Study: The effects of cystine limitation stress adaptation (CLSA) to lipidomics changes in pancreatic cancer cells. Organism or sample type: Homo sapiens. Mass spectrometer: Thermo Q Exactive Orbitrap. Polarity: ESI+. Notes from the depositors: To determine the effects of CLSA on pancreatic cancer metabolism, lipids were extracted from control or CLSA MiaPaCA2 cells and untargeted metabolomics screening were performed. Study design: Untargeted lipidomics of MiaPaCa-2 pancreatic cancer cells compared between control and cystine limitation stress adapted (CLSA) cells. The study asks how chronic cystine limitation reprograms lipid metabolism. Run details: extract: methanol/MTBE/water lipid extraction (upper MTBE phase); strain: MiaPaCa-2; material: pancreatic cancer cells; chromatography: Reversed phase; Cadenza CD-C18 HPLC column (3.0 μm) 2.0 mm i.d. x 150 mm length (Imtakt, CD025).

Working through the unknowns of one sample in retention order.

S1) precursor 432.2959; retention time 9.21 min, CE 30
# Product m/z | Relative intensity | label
60.082 | 16 | 
71.086 | 2 | 
74.097 | 25 | 
85.102 | 8 | C6H13+
88.113 | 84 | 
97.065 | 4 | C6H9O+
99.045 | 2 | 
101.060 | 1 | 
102.128 | 100 | 
111.081 | 2 | 
Interpretation: Best ion formula, uncertain: C22H42NO7+. Estimated probability 0.50.

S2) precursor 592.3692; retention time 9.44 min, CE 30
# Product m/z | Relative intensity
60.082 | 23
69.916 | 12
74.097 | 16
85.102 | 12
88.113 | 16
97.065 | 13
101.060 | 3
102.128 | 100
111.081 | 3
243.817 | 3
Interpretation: Formula candidates: C29H54NO11+ (score 0.83, explains 66%). If C29H54NO11+: fragment formulas: 97.065 C6H9O+, 85.102 C6H13+.

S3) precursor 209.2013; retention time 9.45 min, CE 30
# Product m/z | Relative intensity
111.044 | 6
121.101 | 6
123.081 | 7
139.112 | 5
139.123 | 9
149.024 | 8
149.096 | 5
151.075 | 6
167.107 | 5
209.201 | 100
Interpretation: Best ion formula, uncertain: C13H25N2+. The call may need more than this one scan.

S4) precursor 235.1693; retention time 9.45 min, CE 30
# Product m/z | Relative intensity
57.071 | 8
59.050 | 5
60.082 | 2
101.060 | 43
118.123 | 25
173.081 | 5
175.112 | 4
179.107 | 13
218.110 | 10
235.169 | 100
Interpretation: Mass differences fit C4H8 to 179.107. Low-mass fragments fit 101.060 C5H9O2+, 59.050 C3H7O+.

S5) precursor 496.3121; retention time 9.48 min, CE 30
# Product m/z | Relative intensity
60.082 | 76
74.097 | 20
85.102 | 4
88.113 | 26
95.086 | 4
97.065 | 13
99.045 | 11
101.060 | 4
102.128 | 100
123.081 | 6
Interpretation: Low-mass fragments fit 123.081 C8H11O+, 102.128 C6H16N+, 99.045 C5H7O2+, 97.065 C6H9O+, 88.113 C5H14N+, 74.097 C4H12N+.

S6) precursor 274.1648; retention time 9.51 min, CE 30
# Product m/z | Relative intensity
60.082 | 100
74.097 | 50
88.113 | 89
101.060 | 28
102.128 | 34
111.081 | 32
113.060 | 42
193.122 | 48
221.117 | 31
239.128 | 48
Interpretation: Mass differences fit H2O + NH3 to 239.128. Low-mass fragments fit 113.060 C6H9O2+, 111.081 C7H11O+, 102.128 C6H16N+, 101.060 C5H9O2+, 88.113 C5H14N+, 74.097 C4H12N+, 60.082 C3H10N+. The spectrum may be mixed.

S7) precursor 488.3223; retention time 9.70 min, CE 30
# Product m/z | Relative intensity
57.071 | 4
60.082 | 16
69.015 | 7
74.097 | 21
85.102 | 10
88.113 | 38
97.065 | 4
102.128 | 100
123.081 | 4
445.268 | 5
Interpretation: Formula candidates: C25H46NO8+ (score 0.75, explains 76%). Low-mass fragments fit 102.128 C6H16N+, 88.113 C5H14N+, 85.102 C6H13+, 74.097 C4H12N+.

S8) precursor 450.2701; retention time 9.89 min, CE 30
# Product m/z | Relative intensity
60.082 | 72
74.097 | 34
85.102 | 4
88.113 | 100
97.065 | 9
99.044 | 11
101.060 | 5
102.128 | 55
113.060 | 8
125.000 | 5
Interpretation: Low-mass fragments fit 113.060 C6H9O2+, 102.128 C6H16N+, 101.060 C5H9O2+, 99.044 C5H7O2+, 97.065 C6H9O+, 88.113 C5H14N+, 74.097 C4H12N+. The spectrum may be mixed.

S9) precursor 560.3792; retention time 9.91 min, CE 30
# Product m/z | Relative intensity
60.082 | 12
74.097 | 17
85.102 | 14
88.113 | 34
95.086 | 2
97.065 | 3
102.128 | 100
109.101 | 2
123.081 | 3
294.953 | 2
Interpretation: Formula candidates: C29H54NO9+ (score 0.79, explains 70%). If C29H54NO9+: main product ions: 102.128 C6H16N+, 88.113 C5H14N+, 85.102 C6H13+, 74.097 C4H12N+, 60.082 C3H10N+.

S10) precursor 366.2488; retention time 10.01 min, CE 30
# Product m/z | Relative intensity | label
59.050 | 4 | C3H7O+
60.082 | 74 | 
74.097 | 15 | 
85.102 | 9 | C6H13+
88.113 | 42 | 
97.065 | 14 | C6H9O+
99.045 | 12 | C5H7O2+
101.060 | 15 | C5H9O2+
102.128 | 100 | 
123.081 | 5 | C8H11O+
Interpretation: Best ion formula, uncertain: C17H36NO7+. Estimated probability 0.79.

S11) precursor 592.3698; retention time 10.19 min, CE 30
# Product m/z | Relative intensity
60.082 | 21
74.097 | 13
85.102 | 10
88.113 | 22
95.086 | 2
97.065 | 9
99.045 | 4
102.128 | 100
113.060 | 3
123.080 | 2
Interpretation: Formula candidates: C29H54NO11+ (score 0.67, explains 80%). If C29H54NO11+: fragment formulas: 99.045 C5H7O2+, 97.065 C6H9O+, 85.102 C6H13+.

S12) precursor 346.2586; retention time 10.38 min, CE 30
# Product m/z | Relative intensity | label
60.082 | 28 | C3H10N+
74.097 | 52 | C4H12N+
85.102 | 8 | C6H13+
88.113 | 19 | C5H14N+
97.065 | 5 | C6H9O+
99.045 | 4 | C5H7O2+
101.060 | 3 | 
102.128 | 100 | C6H16N+
111.081 | 3 | 
113.060 | 5 | C6H9O2+
Interpretation: Best ion formula, uncertain: C18H36NO5+. Estimated probability 0.80. The spectrum may be mixed.

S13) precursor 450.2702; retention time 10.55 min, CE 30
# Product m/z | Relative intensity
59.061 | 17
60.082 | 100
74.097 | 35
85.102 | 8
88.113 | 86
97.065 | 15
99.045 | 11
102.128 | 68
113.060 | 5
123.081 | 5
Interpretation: Low-mass fragments fit 113.060 C6H9O2+, 102.128 C6H16N+, 99.045 C5H7O2+, 97.065 C6H9O+, 88.113 C5H14N+, 85.102 C6H13+, 74.097 C4H12N+. The spectrum may be mixed.

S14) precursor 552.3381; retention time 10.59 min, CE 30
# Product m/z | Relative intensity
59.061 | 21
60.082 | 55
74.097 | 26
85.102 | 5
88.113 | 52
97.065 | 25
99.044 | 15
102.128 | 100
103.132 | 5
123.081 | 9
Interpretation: Low-mass fragments fit 123.081 C8H11O+, 102.128 C6H16N+, 99.044 C5H7O2+, 97.065 C6H9O+, 88.113 C5H14N+, 85.102 C6H13+, 74.097 C4H12N+, 59.061 C2H7N2+.

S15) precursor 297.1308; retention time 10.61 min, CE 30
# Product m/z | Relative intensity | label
123.042 | 10 | C5H8NaO2+
123.081 | 13 | C8H11O+
191.068 | 25 | C9H12NaO3+
209.078 | 40 | C9H14NaO4+ loss of C4H8O2
209.115 | 12 | C10H18NaO3+ loss of C3H4O3
237.073 | 79 | C10H14NaO5+ loss of C3H8O
237.196 | 10 | 
251.089 | 18 | C11H16NaO5+ loss of C2H6O
279.084 | 9 | 
297.131 | 100 | C13H22NaO6+ (precursor)
Interpretation: Best ion formula, uncertain: C13H22NaO6+. Estimated probability 0.70.

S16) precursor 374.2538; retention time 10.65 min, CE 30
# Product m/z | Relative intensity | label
59.061 | 15 | 
60.082 | 100 | C3H10N+
74.097 | 23 | C4H12N+
88.113 | 52 | C5H14N+
97.065 | 14 | C6H9O+
99.044 | 17 | C5H7O2+
102.128 | 75 | C6H16N+
113.060 | 8 | C6H9O2+
115.076 | 7 | C6H11O2+
123.081 | 9 | C8H11O+
Interpretation: Best ion formula, uncertain: C19H36NO6+. Estimated probability 0.62. The spectrum may be mixed.

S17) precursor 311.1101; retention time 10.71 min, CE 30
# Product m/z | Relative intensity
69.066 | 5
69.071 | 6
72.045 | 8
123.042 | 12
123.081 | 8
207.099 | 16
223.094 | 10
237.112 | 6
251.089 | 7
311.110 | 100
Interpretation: Mass differences fit C2H4O2 to 251.089. Low-mass fragments fit 123.081 C8H11O+, 72.045 C3H6NO+, 69.071 C5H9+.

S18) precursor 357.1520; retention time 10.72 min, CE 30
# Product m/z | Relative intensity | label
59.061 | 39 | 
102.128 | 53 | 
103.131 | 22 | 
121.063 | 15 | C6H10NaO+
123.042 | 88 | C5H8NaO2+
137.057 | 49 | C6H10NaO2+
197.078 | 40 | C8H14NaO4+
209.078 | 100 | C9H14NaO4+
283.115 | 23 | C12H20NaO6+ loss of C3H6O2
357.151 | 23 | C15H26NaO8+ (precursor)
Interpretation: C15H26NaO8+; most likely C15H26O8 as [M+Na]+. No structure assigned. Estimated probability 0.80.

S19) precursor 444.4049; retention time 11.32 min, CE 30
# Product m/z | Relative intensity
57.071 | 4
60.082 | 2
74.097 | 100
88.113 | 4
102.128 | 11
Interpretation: Best ion formula, uncertain: C26H54NO4+. Estimated probability 0.73.

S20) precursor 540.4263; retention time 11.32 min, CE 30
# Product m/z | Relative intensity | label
62.061 | 3 | 
81.071 | 7 | C6H9+
102.092 | 9 | C5H12NO+
102.128 | 2 | 
123.117 | 37 | C9H15+
283.263 | 20 | C18H35O2+
300.290 | 3 | 
340.321 | 100 | C21H42NO2+
366.337 | 5 | C23H44NO2+
540.426 | 7 | C29H59NNaO6+ (precursor)
Interpretation: Best ion formula, uncertain: C29H59NNaO6+. This ion alone may not settle the call. Estimated probability 0.80.

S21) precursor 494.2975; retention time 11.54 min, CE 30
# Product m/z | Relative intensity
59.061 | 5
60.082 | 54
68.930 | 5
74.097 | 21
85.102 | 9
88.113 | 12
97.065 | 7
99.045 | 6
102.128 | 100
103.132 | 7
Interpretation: Low-mass fragments fit 102.128 C6H16N+, 99.045 C5H7O2+, 97.065 C6H9O+, 88.113 C5H14N+, 85.102 C6H13+, 74.097 C4H12N+.

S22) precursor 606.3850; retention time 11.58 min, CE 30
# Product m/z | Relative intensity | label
59.061 | 2 | 
60.082 | 24 | 
74.097 | 23 | 
85.102 | 11 | C6H13+
88.113 | 25 | 
97.065 | 7 | C6H9O+
99.044 | 7 | C5H7O2+
102.128 | 100 | 
113.060 | 2 | 
115.076 | 2 | 
Interpretation: Best ion formula, uncertain: C30H56NO11+. The call may need more than this one scan. Estimated probability 0.52. The spectrum may be mixed.

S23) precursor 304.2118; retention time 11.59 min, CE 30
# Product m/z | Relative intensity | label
60.082 | 100 | 
74.097 | 56 | 
88.113 | 40 | 
99.045 | 11 | C5H7O2+
101.060 | 11 | C5H9O2+
102.128 | 75 | 
111.117 | 30 | C8H15+
113.060 | 12 | C6H9O2+
127.076 | 9 | C7H11O2+
169.086 | 9 | 
Interpretation: Best ion formula, uncertain: C15H30NO5+. The call may need more than this one scan. Estimated probability 0.82. The spectrum may be mixed.

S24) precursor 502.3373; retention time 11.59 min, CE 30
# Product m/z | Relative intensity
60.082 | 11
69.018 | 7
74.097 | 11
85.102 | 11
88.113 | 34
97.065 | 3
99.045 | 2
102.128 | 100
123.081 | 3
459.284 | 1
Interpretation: Formula candidates: C26H48NO8+ (score 0.85, explains 80%). If C26H48NO8+: fragments: 102.128 C6H16N+, 88.113 C5H14N+, 85.102 C6H13+, 74.097 C4H12N+, 60.082 C3H10N+.

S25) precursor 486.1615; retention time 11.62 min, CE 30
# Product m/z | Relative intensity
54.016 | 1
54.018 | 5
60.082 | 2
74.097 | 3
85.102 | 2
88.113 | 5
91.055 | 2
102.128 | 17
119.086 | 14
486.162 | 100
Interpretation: Formula candidates: C21H28NO12+ (score 0.84, explains 71%). If C21H28NO12+: main product ions: 119.086 C9H11+, 91.055 C7H7+, 85.102 C6H13+.

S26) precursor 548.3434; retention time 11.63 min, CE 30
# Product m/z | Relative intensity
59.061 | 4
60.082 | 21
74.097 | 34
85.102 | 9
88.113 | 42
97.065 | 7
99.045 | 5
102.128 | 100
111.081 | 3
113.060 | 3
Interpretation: Formula candidates: C27H50NO10+ (score 0.83, explains 85%). If C27H50NO10+: main product ions: 99.045 C5H7O2+, 97.065 C6H9O+, 85.102 C6H13+.

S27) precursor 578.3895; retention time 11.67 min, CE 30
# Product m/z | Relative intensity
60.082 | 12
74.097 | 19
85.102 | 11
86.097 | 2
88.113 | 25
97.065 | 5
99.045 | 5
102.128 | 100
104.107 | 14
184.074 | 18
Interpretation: Formula candidates: C29H56NO10+ (score 0.59, explains 78%). If C29H56NO10+: assigned ions: 104.107 C5H14NO+, 102.128 C6H16N+, 99.045 C5H7O2+, 97.065 C6H9O+, 88.113 C5H14N+, 85.102 C6H13+, 74.097 C4H12N+, 60.082 C3H10N+. The spectrum may be mixed.

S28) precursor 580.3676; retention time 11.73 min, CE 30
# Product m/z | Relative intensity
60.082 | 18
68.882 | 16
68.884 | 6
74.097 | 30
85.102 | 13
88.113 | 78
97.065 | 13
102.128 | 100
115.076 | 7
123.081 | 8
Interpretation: Formula candidates: C28H54NO11+ (score 0.40, explains 72%). Low-mass fragments fit 123.081 C8H11O+, 115.076 C6H11O2+, 102.128 C6H16N+, 97.065 C6H9O+, 88.113 C5H14N+, 85.102 C6H13+, 74.097 C4H12N+.

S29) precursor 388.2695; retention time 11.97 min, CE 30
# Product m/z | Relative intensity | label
60.082 | 20 | 
68.957 | 3 | 
71.086 | 3 | 
74.097 | 20 | 
85.102 | 8 | C6H13+
88.113 | 77 | 
101.060 | 2 | 
102.128 | 100 | 
129.055 | 4 | C6H9O3+
147.065 | 3 | 
Interpretation: Best ion formula, uncertain: C20H38NO6+. Estimated probability 0.81.

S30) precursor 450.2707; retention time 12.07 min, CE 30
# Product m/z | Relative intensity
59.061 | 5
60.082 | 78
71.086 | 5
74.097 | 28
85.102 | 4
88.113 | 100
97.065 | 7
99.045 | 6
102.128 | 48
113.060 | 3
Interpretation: Low-mass fragments fit 102.128 C6H16N+, 99.045 C5H7O2+, 97.065 C6H9O+, 88.113 C5H14N+, 74.097 C4H12N+. The spectrum may be mixed.

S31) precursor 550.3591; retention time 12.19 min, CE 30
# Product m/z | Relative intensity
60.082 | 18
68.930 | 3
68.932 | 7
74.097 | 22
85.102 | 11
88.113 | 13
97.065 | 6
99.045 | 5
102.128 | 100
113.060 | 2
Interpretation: Formula candidates: C27H52NO10+ (score 0.77, explains 70%). If C27H52NO10+: fragments: 99.045 C5H7O2+, 97.065 C6H9O+, 85.102 C6H13+.

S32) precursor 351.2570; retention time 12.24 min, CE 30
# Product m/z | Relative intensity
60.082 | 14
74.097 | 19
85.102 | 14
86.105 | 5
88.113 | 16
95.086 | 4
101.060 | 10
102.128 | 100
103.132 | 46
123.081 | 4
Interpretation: Best ion formula, uncertain: C17H36NO6+. What was isolated is the M+1 isotope of that ion. Estimated probability 0.72.

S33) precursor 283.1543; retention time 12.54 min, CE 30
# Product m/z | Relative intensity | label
69.079 | 49 | 
95.086 | 62 | C7H11+
97.065 | 63 | C6H9O+
109.065 | 47 | C7H9O+
109.101 | 33 | C8H13+
111.044 | 58 | C6H7O2+
111.081 | 33 | C7H11O+
113.060 | 58 | C6H9O2+
123.081 | 100 | C8H11O+
209.078 | 80 | 
Interpretation: C15H23O5+; most likely C15H22O5 as [M+H]+. No structure assigned. Estimated probability 0.73.
Structure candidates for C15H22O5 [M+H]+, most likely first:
- 17% artemisinin, CC1CCC2C(C)C(=O)OC3OC4(C)CCC1C32OO4
- 9% CC(C=CC1(O)C2(C)COC1(C)CC(O)C2)=CC(=O)O
- 5% CC1CCC23OOC(C)(O2)C2OC3(C1)C(C)C(=O)C2C
- 69% none of these

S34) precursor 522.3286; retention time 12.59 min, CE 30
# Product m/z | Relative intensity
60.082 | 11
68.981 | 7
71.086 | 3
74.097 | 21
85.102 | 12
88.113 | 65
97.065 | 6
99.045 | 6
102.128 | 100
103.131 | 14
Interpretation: Formula candidates: C25H48NO10+ (score 0.39, explains 84%). Low-mass fragments fit 102.128 C6H16N+, 99.045 C5H7O2+, 97.065 C6H9O+, 88.113 C5H14N+, 85.102 C6H13+, 74.097 C4H12N+, 60.082 C3H10N+.
